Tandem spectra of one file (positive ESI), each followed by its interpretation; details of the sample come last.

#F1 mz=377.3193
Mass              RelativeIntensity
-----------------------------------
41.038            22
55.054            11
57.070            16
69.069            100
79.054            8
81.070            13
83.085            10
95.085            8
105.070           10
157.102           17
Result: Tentative composition C28H41+. This scan alone may not settle the call. Eluted at 8.6 min.
Assigned peaks: 41.038 C3H5+; 55.054 C4H7+; 57.070 C4H9+; 69.069 C5H9+; 79.054 C6H7+; 81.070 C6H9+; 83.085 C6H11+; 95.085 C7H11+; 105.070 C8H9+; 157.102 C12H13+

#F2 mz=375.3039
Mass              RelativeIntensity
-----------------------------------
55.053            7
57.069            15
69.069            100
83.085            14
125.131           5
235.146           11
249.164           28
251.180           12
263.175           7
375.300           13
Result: Ion formula C28H39+; adduct and structure open. This scan alone may not settle the call. Eluted at 8.5 min.
Assigned peaks: 55.053 C4H7+; 69.069 C5H9+; 83.085 C6H11+; 249.164 C19H21+ loss of C9H18; 251.180 C19H23+ loss of C9H16

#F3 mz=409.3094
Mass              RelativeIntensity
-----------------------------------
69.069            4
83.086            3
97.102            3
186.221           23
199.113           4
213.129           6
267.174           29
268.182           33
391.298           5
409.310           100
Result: Tentative composition C28H41O2+. May be an in-source fragment. Eluted at 8.6 min.
Assigned peaks: 69.069 C5H9+; 83.086 C6H11+; 97.102 C7H13+; 267.174 C19H23O+ loss of C9H18O; 268.182 C19H24O+•; 391.298 C28H39O+ loss of H2O; 409.310 C28H41O2+ (precursor)

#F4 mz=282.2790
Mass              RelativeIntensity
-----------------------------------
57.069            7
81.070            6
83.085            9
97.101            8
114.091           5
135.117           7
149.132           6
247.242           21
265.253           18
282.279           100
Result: Tentatively the lipid FA 18:1 amide (C18H35NO, [M+H]+). Eluted at 8.6 min.
Assigned peaks: 57.069 C4H9+; 81.070 C6H9+; 83.085 C6H11+ loss of C12H25NO; 97.101 C7H13+ loss of C11H23NO; 114.091 C6H12NO+ loss of C12H24; 135.117 C10H15+ loss of C8H21NO; 149.132 C11H17+ loss of C7H19NO; 247.242 C18H31+ loss of H2O + NH3; 265.253 C18H33O+ loss of NH3; 282.279 C18H36NO+ (precursor)

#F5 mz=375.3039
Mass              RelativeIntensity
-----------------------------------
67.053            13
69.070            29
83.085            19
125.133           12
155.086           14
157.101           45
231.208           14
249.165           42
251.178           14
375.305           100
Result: Ion formula C28H39+; adduct and structure open. This scan alone may not settle the call. Eluted at 8.6 min.
Assigned peaks: 69.070 C5H9+; 83.085 C6H11+; 125.133 C9H17+; 155.086 C12H11+; 157.101 C12H13+; 249.165 C19H21+ loss of C9H18; 251.178 C19H23+ loss of C9H16; 375.305 C28H39+ (precursor)

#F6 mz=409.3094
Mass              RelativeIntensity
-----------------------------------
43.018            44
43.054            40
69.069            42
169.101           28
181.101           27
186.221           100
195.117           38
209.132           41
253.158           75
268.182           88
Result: Tentative composition C28H41O2+. May be an in-source fragment. Eluted at 8.6 min.
Assigned peaks: 43.018 C2H3O+; 43.054 C3H7+; 69.069 C5H9+; 169.101 C13H13+; 181.101 C14H13+; 195.117 C15H15+; 209.132 C16H17+; 253.158 C18H21O+ loss of C10H20O; 268.182 C19H24O+•

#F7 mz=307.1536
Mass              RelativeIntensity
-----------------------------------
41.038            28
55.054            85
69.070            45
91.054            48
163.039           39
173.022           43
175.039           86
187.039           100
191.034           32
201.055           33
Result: Ion C17H23O5+, likely [M+H]+ of C17H22O5; structure open. Eluted at 8.6 min.
Assigned peaks: 41.038 C3H5+; 55.054 C4H7+; 69.070 C5H9+; 91.054 C7H7+; 163.039 C9H7O3+ loss of C8H16O2; 175.039 C10H7O3+ loss of C7H16O2; 191.034 C10H7O4+ loss of C7H16O
Ranked candidates for C17H22O5 [M+H]+: CCCCCCCC1CC2=CC(=O)C(C(=O)O)=C(O)C2=CO1: 0.15; other: 0.85

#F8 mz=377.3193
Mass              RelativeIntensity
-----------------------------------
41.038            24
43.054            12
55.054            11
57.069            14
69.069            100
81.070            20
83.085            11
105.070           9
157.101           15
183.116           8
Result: Ion C28H41+, likely [M+H-2H2O]+ of C28H44O2; structure open. Class: Steroids and steroid derivatives. This scan alone may not settle the call. Eluted at 8.5 min.
Assigned peaks: 41.038 C3H5+; 43.054 C3H7+; 55.054 C4H7+; 57.069 C4H9+; 69.069 C5H9+; 81.070 C6H9+; 83.085 C6H11+; 105.070 C8H9+; 157.101 C12H13+
Ranked candidates for C28H44O2 [M+H-2H2O]+: 5,6-Epoxyergosterol, CC(C)C(C)C=CC(C)C1CCC2C3=CC4OC45CC(O)CCC5(C)C3CCC21C: 0.19; CC(C)C(C)C=CC(C)C1CCC2C3=CCC4(O)CC(O)CCC4(C)C3=CCC21C (in silico): 0.04; CC(C)C(C)C=CC(C)C1CCC2C3=CC(O)C4=CC(O)CCC4(C)C3CCC21C (in silico): 0.04; other: 0.73

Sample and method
Organism or sample type: Penicillium atrosanguineum
Mass spectrometer: 6545 Q-TOF LC/MS
Preparation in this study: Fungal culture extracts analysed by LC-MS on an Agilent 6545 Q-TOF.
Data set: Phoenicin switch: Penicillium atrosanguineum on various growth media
